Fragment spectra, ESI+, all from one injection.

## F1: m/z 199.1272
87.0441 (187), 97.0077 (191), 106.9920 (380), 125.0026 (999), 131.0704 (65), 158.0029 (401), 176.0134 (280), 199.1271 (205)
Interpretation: No annotation. RT 53 s.

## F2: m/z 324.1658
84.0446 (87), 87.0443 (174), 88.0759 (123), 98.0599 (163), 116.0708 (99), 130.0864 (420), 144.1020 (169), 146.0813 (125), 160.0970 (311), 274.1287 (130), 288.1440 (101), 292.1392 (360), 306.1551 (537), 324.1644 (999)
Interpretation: Ion formula C13H26NO8+; adduct and structure open. This scan alone may not settle the call. RT 53 s.
Peak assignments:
- 324.1644 = precursor
- 306.1551 = C13H24NO7+ loss of H2O
- 292.1392 = C12H22NO7+ loss of CH4O
- 288.1440 = C13H22NO6+ loss of 2 H2O
- 274.1287 = C12H20NO6+ loss of CH6O2
- 160.0970 = C7H14NO3+ loss of C6H12O5
- 146.0813 = C6H12NO3+ loss of C7H14O5
- 144.1020 = C7H14NO2+ loss of C6H12O6
- 130.0864 = C6H12NO2+ loss of C7H14O6
- 116.0708 = C5H10NO2+
- 98.0599 = C5H8NO+
- 88.0759 = C4H10NO+
- 87.0443 = C4H7O2+
- 84.0446 = C4H6NO+

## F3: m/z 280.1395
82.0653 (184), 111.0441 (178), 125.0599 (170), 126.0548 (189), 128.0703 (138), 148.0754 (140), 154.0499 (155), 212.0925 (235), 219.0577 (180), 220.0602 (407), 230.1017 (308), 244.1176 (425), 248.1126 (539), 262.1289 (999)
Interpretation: C11H22NO7+; most likely C11H21NO7 as [M+H]+. No structure assigned. RT 53 s.
Peak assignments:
- 262.1289 = C11H20NO6+ loss of H2O
- 248.1126 = C10H18NO6+ loss of CH4O
- 244.1176 = C11H18NO5+ loss of 2 H2O
- 230.1017 = C10H16NO5+ loss of CH6O2
- 212.0925 = C10H14NO4+ loss of CH8O3
- 154.0499 = C7H8NO3+ loss of C4H14O4
- 148.0754 = C9H10NO+ loss of C2H12O6
- 128.0703 = C6H10NO2+ loss of C5H12O5
- 126.0548 = C6H8NO2+ loss of C5H14O5
- 125.0599 = C7H9O2+ loss of C4H13NO5
- 111.0441 = C6H7O2+ loss of C5H15NO5
- 82.0653 = C5H8N+ loss of C6H14O7

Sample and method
Source given for the study: environmental samples
Instrument: Q Exactive
Material: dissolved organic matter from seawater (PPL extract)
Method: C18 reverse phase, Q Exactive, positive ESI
Extract: solid phase extraction (PPL), methanol
Data set: Lab ETNP 2017 and 2018
Keywords: DOM, marine metabolomes
